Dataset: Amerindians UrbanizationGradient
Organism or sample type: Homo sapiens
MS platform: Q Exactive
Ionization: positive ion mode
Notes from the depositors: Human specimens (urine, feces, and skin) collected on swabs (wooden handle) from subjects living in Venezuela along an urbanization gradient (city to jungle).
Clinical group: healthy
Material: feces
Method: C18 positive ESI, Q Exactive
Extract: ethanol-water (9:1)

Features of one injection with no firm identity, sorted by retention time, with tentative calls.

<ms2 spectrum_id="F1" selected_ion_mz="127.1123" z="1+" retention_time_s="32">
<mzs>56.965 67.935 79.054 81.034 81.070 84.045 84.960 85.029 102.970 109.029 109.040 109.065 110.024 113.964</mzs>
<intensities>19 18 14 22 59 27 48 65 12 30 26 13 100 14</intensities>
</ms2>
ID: C8H15O+; most likely C8H14O as [M+H]+. No structure assigned.

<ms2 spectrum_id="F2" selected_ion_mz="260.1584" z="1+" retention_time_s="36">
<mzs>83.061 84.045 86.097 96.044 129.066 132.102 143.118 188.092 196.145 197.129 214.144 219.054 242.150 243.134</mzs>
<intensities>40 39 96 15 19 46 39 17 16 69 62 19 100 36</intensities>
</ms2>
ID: Fragments with one fitting formula: 86.097 C5H12N+.

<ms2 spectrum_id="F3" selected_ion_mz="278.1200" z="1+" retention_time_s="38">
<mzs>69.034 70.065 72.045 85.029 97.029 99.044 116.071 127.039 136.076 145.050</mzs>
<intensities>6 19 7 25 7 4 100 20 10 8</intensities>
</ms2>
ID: Fragments with one fitting formula: 136.076 C8H10NO+, 116.071 C5H10NO2+, 97.029 C5H5O2+, 85.029 C4H5O2+, 72.045 C3H6NO+, 70.065 C4H8N+, 69.034 C4H5O+.

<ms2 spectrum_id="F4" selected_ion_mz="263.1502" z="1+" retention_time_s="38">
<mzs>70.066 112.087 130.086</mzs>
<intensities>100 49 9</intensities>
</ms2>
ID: Tentative formulas, best first: C13H19N4O2+ (score 0.73, explains 79%). Under C13H19N4O2+: fragment formulas: 130.086 C6H12NO2+, 112.087 C5H10N3+, 70.066 C4H8N+.

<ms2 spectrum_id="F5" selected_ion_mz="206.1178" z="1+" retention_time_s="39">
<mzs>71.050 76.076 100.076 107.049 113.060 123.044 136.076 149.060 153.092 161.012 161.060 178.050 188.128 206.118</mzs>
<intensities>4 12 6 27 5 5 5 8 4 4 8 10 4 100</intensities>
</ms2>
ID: Tentatively N-cyclopropyl-3-(4-hydroxyphenyl)propanamide, O=C(CCc1ccc(O)cc1)NC1CC1 (C12H15NO2, [M+H]+). Estimated probability 0.65.
Structure candidates, most likely first: N-cyclopropyl-3-(4-hydroxyphenyl)propanamide, O=C(CCc1ccc(O)cc1)NC1CC1 as [M+H]+ (65%); 3-(2-hydroxyphenyl)-N-(3-hydroxypropyl)propanamide, O=C(CCc1ccccc1O)NCCCO as [M+H-H2O]+ (5%); O=C(CCc1ccc(O)cc1)NCCCO as [M+H-H2O]+ (in silico) (3%); none of these (27%)
Peak formulas, by exact mass: 71.050 C4H7O+; 76.076 C3H10NO+; 100.076 C5H10NO+; 107.049 C7H7O+; 113.060 C6H9O2+; 123.044 C7H7O2+; 136.076 C8H10NO+; 149.060 C9H9O2+; 153.092 C9H13O2+; 161.060 C10H9O2+; 206.118 C12H16NO2+ (precursor)

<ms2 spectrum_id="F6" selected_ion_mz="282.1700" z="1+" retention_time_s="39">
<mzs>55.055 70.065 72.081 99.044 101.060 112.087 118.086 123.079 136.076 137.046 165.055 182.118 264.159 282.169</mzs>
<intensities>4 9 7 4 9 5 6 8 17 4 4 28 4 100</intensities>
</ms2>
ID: C15H24NO4+; most likely C15H23NO4 as [M+H]+. No structure assigned. A better scan would help confirm this. Estimated probability 0.74.
Peak formulas, by exact mass: 55.055 C4H7+; 70.065 C4H8N+; 72.081 C4H10N+; 99.044 C5H7O2+; 101.060 C5H9O2+; 118.086 C5H12NO2+; 136.076 C8H10NO+; 165.055 C9H9O3+; 182.118 C10H16NO2+; 264.159 C15H22NO3+; 282.169 C15H24NO4+ (precursor)

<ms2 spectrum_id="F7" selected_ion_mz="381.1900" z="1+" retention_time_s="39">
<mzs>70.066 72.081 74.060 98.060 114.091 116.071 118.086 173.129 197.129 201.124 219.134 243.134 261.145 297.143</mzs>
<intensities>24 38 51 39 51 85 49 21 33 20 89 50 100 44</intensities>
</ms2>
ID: Fragments with one fitting formula: 118.086 C5H12NO2+, 116.071 C5H10NO2+, 74.060 C3H8NO+, 72.081 C4H10N+, 70.066 C4H8N+.

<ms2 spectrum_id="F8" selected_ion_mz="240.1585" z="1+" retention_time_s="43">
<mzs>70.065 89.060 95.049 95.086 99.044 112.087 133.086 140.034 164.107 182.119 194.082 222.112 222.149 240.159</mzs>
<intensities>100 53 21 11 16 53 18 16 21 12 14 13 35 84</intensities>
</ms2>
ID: Best ion formula, uncertain: C13H22NO3+. Estimated probability 0.55.
Peak formulas, by exact mass: 70.065 C4H8N+; 95.049 C6H7O+; 95.086 C7H11+; 99.044 C5H7O2+; 140.034 C6H6NO3+; 164.107 C10H14NO+; 182.119 C10H16NO2+; 222.149 C13H20NO2+; 240.159 C13H22NO3+ (precursor)

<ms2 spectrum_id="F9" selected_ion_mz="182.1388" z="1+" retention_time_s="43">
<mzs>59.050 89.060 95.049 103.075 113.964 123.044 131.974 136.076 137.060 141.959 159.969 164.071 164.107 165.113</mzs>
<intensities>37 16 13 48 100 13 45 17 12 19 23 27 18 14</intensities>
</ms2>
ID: The ion is C7H20NO4+. Much of the strong signal is not assigned to this ion.

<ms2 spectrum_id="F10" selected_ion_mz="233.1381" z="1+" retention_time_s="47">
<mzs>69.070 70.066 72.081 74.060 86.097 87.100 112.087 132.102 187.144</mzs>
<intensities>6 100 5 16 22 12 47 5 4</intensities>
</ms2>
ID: Fragments with one fitting formula: 112.087 C5H10N3+, 86.097 C5H12N+, 74.060 C3H8NO+, 72.081 C4H10N+, 70.066 C4H8N+, 69.070 C5H9+.

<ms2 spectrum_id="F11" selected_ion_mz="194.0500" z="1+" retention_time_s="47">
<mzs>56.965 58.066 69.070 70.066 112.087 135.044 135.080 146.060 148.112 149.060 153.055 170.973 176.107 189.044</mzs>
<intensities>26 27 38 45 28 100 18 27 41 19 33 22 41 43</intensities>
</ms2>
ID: Fragments with one fitting formula: 70.066 C4H8N+, 69.070 C5H9+, 58.066 C3H8N+.

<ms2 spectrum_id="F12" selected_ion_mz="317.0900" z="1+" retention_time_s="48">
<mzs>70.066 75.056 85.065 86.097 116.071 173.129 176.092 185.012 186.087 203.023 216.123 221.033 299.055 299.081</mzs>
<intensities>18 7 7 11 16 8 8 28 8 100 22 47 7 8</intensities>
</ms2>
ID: Best ion formula, uncertain: C17H14N2NaO3+. Another ion of the same compound would help confirm this. Estimated probability 0.55.
Peak formulas, by exact mass: 70.066 C4H8N+; 75.056 C2H7N2O+; 85.065 C5H9O+; 221.033 C11H6N2NaO2+

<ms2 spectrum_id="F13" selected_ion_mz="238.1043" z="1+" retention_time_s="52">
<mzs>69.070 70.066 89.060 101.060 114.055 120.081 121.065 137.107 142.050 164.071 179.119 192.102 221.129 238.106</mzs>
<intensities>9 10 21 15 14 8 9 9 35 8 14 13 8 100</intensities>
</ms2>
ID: Best ion formula, uncertain: C10H17NNaO4+. Another ion of the same compound would help confirm this. Estimated probability 0.71.
Peak formulas, by exact mass: 69.070 C5H9+; 70.066 C4H8N+; 89.060 C4H9O2+; 101.060 C5H9O2+; 114.055 C5H8NO2+; 120.081 C8H10N+; 121.065 C8H9O+; 142.050 C6H8NO3+; 164.071 C9H10NO2+; 238.106 C10H17NNaO4+ (precursor)

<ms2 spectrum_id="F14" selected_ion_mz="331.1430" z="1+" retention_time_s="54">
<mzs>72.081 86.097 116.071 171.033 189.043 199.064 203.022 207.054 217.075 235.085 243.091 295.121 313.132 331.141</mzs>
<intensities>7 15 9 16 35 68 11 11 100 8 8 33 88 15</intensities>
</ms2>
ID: Reads as metal adduct ion. Estimated probability 0.51.

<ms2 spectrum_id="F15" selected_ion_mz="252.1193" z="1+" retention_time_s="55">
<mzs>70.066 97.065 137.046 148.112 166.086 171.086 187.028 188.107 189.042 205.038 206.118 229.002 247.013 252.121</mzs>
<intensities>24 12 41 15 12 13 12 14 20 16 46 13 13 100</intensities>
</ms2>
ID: Fragments with one fitting formula: 97.065 C6H9O+, 70.066 C4H8N+.

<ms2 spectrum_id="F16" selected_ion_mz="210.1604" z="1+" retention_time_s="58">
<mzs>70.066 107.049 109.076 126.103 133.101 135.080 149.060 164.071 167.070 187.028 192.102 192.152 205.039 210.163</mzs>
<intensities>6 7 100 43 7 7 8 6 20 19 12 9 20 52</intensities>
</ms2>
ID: Tentative formulas, best first: C11H20N3O+ (score 0.56, explains 50%). Top candidate: [M+H]+ of C11H19N3O. Under C11H20N3O+: fragments: 135.080 C9H11O+, 126.103 C6H12N3+, 109.076 C6H9N2+, 107.049 C7H7O+, 70.066 C4H8N+.

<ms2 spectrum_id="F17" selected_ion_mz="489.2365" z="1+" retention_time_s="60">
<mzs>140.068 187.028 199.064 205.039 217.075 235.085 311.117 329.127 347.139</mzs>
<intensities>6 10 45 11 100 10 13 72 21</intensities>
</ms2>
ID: Tentative formulas, best first: C22H38N2O8P+ (score 0.09, explains 92%).

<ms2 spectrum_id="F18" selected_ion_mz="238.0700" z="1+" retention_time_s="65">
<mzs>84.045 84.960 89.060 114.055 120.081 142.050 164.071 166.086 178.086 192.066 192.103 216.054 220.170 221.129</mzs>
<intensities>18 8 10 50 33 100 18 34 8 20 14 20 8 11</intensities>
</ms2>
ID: Tentatively O=C(CN1C(=O)CCC1C(=O)O)c1ccco1 (C11H11NO5, [M+H]+). Estimated probability 0.66.
Structure candidates for C11H11NO5 [M+H]+, most likely first: O=C(CN1C(=O)CCC1C(=O)O)c1ccco1 (66%); none of these (34%)
Peak formulas, by exact mass: 84.045 C4H6NO+; 114.055 C5H8NO2+; 120.081 C8H10N+; 142.050 C6H8NO3+; 164.071 C9H10NO2+; 166.086 C9H12NO2+; 192.066 C10H10NO3+

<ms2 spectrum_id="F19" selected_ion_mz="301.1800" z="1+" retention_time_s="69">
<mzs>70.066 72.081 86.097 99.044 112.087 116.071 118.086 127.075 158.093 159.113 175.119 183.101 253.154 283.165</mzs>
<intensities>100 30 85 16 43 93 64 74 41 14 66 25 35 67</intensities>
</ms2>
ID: Fragments with one fitting formula: 86.097 C5H12N+, 72.081 C4H10N+, 70.066 C4H8N+.

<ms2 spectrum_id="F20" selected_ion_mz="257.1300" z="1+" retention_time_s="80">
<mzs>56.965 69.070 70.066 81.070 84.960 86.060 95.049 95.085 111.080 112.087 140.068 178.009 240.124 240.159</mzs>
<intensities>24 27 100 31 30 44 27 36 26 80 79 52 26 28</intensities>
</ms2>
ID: Fragments with one fitting formula: 95.085 C7H11+, 86.060 C4H8NO+, 81.070 C6H9+, 70.066 C4H8N+, 69.070 C5H9+.

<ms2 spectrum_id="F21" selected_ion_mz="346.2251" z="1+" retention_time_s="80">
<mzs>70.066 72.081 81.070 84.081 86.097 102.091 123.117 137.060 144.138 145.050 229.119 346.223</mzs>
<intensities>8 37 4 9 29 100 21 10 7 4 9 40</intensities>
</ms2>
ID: Fragments with one fitting formula: 123.117 C9H15+, 102.091 C5H12NO+, 86.097 C5H12N+, 84.081 C5H10N+, 72.081 C4H10N+, 70.066 C4H8N+.

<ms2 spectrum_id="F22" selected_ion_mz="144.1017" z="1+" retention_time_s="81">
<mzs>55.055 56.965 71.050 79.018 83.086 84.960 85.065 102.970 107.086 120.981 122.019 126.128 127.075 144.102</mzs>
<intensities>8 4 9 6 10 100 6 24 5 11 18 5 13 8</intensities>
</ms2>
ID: The ion is C7H14NO2+. Much of the strong signal is not assigned to this ion.

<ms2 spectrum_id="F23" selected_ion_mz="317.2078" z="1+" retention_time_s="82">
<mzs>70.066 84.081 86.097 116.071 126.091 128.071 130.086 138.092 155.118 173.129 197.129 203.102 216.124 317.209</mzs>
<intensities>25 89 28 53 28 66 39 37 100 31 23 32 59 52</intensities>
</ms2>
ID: Best ion formula, uncertain: C15H29N2O5+. Estimated probability 0.51.
Structure candidates for C15H28N2O5 [M+H]+, most likely first: 9-[[(1S)-5-amino-1-carboxypentyl]amino]-9-oxononanoic acid, NCCCCC(NC(=O)CCCCCCCC(=O)O)C(=O)O (in silico) (9%); 9-[[(5S)-5-amino-5-carboxypentyl]amino]-9-oxononanoic acid, NC(CCCCNC(=O)CCCCCCCC(=O)O)C(=O)O (4%); none of these (87%)
Peak formulas, by exact mass: 70.066 C4H8N+; 84.081 C5H10N+; 86.097 C5H12N+; 116.071 C5H10NO2+; 126.091 C7H12NO+; 128.071 C6H10NO2+; 130.086 C6H12NO2+; 138.092 C8H12NO+; 155.118 C8H15N2O+; 173.129 C8H17N2O2+; 197.129 C10H17N2O2+; 203.102 C8H15N2O4+; 216.124 C10H18NO4+; 317.209 C15H29N2O5+ (precursor)

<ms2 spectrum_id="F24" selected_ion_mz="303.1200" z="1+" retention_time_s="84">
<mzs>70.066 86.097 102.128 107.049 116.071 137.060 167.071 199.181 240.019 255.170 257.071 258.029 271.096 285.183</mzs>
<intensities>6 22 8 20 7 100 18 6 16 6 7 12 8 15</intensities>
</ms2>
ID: Fragments with one fitting formula: 116.071 C5H10NO2+, 107.049 C7H7O+, 102.128 C6H16N+, 86.097 C5H12N+, 70.066 C4H8N+.

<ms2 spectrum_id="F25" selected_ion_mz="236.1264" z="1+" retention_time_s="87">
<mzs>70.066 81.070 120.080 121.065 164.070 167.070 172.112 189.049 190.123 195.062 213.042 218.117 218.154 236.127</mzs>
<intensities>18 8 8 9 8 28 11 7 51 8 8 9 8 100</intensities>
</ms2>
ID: Best ion formula, uncertain: C11H19NNaO3+. Another ion of the same compound would help confirm this.

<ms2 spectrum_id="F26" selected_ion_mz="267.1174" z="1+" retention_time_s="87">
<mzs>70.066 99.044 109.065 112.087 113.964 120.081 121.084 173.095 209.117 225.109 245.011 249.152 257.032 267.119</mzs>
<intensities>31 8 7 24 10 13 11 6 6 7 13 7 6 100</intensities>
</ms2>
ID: Fragments with one fitting formula: 120.081 C8H10N+, 99.044 C5H7O2+, 70.066 C4H8N+.

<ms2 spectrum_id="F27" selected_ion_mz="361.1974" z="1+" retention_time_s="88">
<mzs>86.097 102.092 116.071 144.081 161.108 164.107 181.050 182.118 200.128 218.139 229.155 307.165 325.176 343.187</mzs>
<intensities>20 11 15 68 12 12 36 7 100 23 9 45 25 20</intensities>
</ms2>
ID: The ion is C16H29N2O7+. A better scan would help confirm this. Estimated probability 0.92.
Peak formulas, by exact mass: 86.097 C5H12N+; 102.092 C5H12NO+; 116.071 C5H10NO2+; 144.081 C10H10N+; 161.108 C10H13N2+; 164.107 C10H14NO+; 181.050 C9H9O4+; 182.118 C10H16NO2+; 200.128 C10H18NO3+; 218.139 C10H20NO4+; 229.155 C11H21N2O3+; 307.165 C16H23N2O4+; 325.176 C16H25N2O5+; 343.187 C16H27N2O6+

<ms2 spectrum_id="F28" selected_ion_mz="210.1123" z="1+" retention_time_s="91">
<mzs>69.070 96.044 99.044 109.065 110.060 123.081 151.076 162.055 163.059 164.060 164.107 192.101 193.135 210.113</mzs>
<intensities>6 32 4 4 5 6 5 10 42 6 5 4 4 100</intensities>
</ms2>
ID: The ion is C11H16NO3+. Estimated probability 0.98.
Peak formulas, by exact mass: 69.070 C5H9+; 96.044 C5H6NO+; 99.044 C5H7O2+; 109.065 C7H9O+; 110.060 C6H8NO+; 123.081 C8H11O+; 151.076 C9H11O2+; 162.055 C9H8NO2+; 164.107 C10H14NO+; 210.113 C11H16NO3+ (precursor)

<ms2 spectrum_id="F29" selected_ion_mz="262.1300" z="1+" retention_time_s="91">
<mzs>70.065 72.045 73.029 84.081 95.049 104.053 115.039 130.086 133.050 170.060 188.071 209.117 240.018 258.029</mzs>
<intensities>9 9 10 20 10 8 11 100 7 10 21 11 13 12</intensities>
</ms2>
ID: Best ion formula, uncertain: C11H20NO6+. A better scan would help confirm this. Estimated probability 0.70.
Peak formulas, by exact mass: 70.065 C4H8N+; 72.045 C3H6NO+; 73.029 C3H5O2+; 84.081 C5H10N+; 95.049 C6H7O+; 115.039 C5H7O3+; 130.086 C6H12NO2+; 133.050 C5H9O4+
